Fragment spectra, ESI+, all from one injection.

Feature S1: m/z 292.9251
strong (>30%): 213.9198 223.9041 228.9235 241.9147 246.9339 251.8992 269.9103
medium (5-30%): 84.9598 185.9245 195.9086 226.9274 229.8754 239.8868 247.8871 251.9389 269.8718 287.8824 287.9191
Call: Likely inorganic or metal-containing ion. Elutes at 0.6 min.

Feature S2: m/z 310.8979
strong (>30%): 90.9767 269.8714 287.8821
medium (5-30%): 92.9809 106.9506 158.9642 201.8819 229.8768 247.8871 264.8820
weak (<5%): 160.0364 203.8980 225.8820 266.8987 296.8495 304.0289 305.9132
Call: Likely inorganic or metal-containing ion. Elutes at 0.6 min.

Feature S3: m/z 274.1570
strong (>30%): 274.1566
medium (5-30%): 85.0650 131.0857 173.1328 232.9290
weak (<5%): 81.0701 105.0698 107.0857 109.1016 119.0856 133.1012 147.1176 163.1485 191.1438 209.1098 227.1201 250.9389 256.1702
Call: Small ions: 173.1328 C13H17+, 163.1485 C12H19+, 133.1012 C10H13+, 131.0857 C10H11+, 119.0856 C9H11+, 109.1016 C8H13+, 107.0857 C8H11+, 105.0698 C8H9+, 85.0650 C5H9O+, 81.0701 C6H9+. No confident formula. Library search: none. Elutes at 4.2 min.

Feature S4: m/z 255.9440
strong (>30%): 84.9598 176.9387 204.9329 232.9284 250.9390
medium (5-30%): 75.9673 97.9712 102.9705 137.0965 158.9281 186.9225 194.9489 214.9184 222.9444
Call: Likely inorganic or metal-containing ion. Elutes at 4.6 min.

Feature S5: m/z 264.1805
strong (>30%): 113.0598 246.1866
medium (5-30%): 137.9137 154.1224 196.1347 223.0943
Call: Best ion formula, uncertain: C12H26NO5+. This ion alone may not settle the call. Elutes at 4.7 min.
Peaks:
  113.0598: C6H9O2+ loss of C6H17NO3
  154.1224: C9H16NO+ loss of C3H10O4

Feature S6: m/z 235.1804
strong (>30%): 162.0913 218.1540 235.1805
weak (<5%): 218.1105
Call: C14H23N2O+; most likely C14H22N2O as [M+H]+. No structure assigned. Elutes at 4.7 min.
Peaks:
  162.0913: C10H12NO+ loss of C4H11N
  218.1540: C14H20NO+ loss of NH3
  235.1805: precursor

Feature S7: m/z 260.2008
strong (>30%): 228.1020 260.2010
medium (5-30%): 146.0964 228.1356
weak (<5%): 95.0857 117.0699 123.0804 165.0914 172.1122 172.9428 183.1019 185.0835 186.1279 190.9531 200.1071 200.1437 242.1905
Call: Small ions: 146.0964 C10H12N+, 123.0804 C8H11O+, 117.0699 C9H9+. No confident formula. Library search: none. Elutes at 4.9 min.

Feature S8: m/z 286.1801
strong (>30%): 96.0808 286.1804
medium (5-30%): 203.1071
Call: C18H24NO2+; most likely C18H23NO2 as [M+H]+. No structure assigned. Elutes at 5.2 min.
Peaks:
  96.0808: C6H10N+ loss of C12H14O2
  203.1071: C13H15O2+ loss of C5H9N
  286.1804: precursor

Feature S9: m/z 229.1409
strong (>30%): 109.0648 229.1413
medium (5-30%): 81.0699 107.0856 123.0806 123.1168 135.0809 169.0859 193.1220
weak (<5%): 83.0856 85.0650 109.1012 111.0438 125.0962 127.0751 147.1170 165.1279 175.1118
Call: [M+Na]+ of C10H22O4; best candidate, uncertain: Triethylene glycol monobutyl ether, CCCCOCCOCCOCCO. Class: Organooxygen compounds. This ion alone may not settle the call. Elutes at 5.3 min.
Peaks:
  81.0699: C6H9+ loss of C4H13NaO4
  83.0856: C6H11+ loss of C4H11NaO4
  85.0650: C5H9O+ loss of C5H13NaO3
  107.0856: C8H11+ loss of C2H11NaO4
  109.0648: C7H9O+ loss of C3H13NaO3
  109.1012: C8H13+ loss of C2H9NaO4
  123.0806: C8H11O+ loss of C2H11NaO3
  123.1168: C9H15+ loss of CH7NaO4
  125.0962: C8H13O+ loss of C2H9NaO3
  127.0751: C7H11O2+ loss of C3H11NaO2
  229.1413: precursor

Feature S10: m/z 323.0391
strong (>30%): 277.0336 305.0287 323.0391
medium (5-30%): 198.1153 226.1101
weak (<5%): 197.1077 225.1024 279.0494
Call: C14H16BrN2O2+; most likely C14H15BrN2O2 as [M+H]+. No structure assigned. Elutes at 5.4 min.
Peaks:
  198.1153: C13H14N2+•
  225.1024: C14H13N2O+ loss of H3BrO
  226.1101: C14H14N2O+•
  277.0336: C13H14BrN2+ loss of CH2O2
  305.0287: C14H14BrN2O+ loss of H2O
  323.0391: precursor

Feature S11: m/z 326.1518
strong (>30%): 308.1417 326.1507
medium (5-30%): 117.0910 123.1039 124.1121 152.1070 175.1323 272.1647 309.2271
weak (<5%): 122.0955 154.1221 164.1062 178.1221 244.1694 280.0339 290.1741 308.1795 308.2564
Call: Best ion formula, uncertain: C17H25ClNO3+. Elutes at 5.5 min.
Peaks:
  117.0910: C6H13O2+
  122.0955: C8H12N+
  124.1121: C8H14N+
  152.1070: C9H14NO+ loss of C8H11ClO2
  154.1221: C9H16NO+ loss of C8H9ClO2
  164.1062: C10H14NO+ loss of C7H11ClO2
  175.1323: C9H19O3+ loss of C8H6ClN
  178.1221: C11H16NO+ loss of C6H9ClO2
  244.1694: C16H22NO+ loss of CH3ClO2
  272.1647: C17H22NO2+ loss of H3ClO
  308.1417: C17H23ClNO2+ loss of H2O
  326.1507: precursor

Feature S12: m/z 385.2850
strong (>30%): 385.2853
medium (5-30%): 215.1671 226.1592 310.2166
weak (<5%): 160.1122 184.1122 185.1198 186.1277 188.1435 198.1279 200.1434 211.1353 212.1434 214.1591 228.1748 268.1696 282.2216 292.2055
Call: C24H37N2O2+; most likely C24H36N2O2 as [M+H]+. No structure assigned. Elutes at 5.6 min.
Peaks:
  160.1122: C11H14N+
  184.1122: C13H14N+
  186.1277: C13H16N+ loss of C11H21NO2
  188.1435: C13H18N+ loss of C11H19NO2
  198.1279: C14H16N+ loss of C10H21NO2
  200.1434: C14H18N+ loss of C10H19NO2
  211.1353: C15H17N+•
  212.1434: C15H18N+ loss of C9H19NO2
  214.1591: C15H20N+ loss of C9H17NO2
  215.1671: C15H21N+•
  226.1592: C16H20N+ loss of C8H17NO2
  228.1748: C16H22N+ loss of C8H15NO2
  268.1696: C18H22NO+ loss of C6H15NO
  282.2216: C20H28N+ loss of C4H9NO2
  292.2055: C21H26N+ loss of C3H11NO2
  310.2166: C21H28NO+ loss of C3H9NO
  385.2853: precursor

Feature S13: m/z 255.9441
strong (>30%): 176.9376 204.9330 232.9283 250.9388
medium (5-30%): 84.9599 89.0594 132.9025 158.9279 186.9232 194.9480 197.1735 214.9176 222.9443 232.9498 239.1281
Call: Likely inorganic or metal-containing ion. Elutes at 5.6 min.

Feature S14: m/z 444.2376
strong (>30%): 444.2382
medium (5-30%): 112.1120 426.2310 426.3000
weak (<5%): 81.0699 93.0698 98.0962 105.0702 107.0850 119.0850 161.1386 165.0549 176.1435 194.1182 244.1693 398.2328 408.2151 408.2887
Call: Best ion formula, uncertain: C25H34NO6+. This scan alone may not settle the call. Elutes at 5.8 min.

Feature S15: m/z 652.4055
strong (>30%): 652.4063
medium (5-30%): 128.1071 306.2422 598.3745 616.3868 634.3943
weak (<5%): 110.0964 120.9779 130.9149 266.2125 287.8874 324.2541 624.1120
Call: Best ion formula, uncertain: C35H58NO10+. Elutes at 5.9 min.
Peaks:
  110.0964: C7H12N+
  128.1071: C7H14NO+
  266.2125: C16H28NO2+
  306.2422: C19H32NO2+
  324.2541: C19H34NO3+
  598.3745: C35H52NO7+ loss of 3 H2O
  634.3943: C35H56NO9+ loss of H2O
  652.4063: precursor

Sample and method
Source given for the study: environmental samples
MS platform: Q Exactive
Setting: oxycline
Extract: solid phase extraction (PPL), methanol
Material: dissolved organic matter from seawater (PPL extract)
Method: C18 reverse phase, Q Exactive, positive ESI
Title: Lab ETNP 2017 and 2018
MassIVE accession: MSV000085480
